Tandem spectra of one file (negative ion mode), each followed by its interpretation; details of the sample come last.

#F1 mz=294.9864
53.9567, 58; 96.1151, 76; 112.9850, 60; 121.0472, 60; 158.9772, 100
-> Ion formula probably C13H9Cl2N2S-. Much of the strong signal is not assigned to this ion. The spectrum may be mixed. RT 241 s.

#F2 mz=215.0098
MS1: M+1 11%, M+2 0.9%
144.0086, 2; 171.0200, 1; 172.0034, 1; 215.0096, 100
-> Likely formula C10H4N2O4 ([M-H]-, ion C10H3N2O4-). RT 242 s.
Possible structures for C10H4N2O4 [M-H]- (probability): pyrrolo[3,4-f]isoindole-1,3,5,7-tetrone, O=c1[nH]c(=O)c2cc3c(=O)[nH]c(=O)c3cc12: 48%; 3,5-diiminofuro[3,4-f][2]benzofuran-1,7-dione, N=c1oc(=O)c2cc3c(=O)oc(=N)c3cc12: 4%; other: 48%

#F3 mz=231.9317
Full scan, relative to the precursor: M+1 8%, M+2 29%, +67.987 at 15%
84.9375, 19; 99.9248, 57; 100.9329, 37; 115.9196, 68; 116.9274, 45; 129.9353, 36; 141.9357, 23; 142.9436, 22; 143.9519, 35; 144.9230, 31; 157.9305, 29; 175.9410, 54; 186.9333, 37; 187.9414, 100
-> Likely inorganic or metal-containing ion. RT 243 s.

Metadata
Organism: Homo sapiens
Acquired on: Thermo Q Exactive HF hybrid Orbitrap
Method: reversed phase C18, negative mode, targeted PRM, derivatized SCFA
Material: stool
Time: mid-childhood
Clinical group: peanut allergy
Sample: chromatography: Reversed phase; Acquity BEH C18 (150 x 2mm, 1.7um); treatment: peanut allergy_mid-childhood
Study: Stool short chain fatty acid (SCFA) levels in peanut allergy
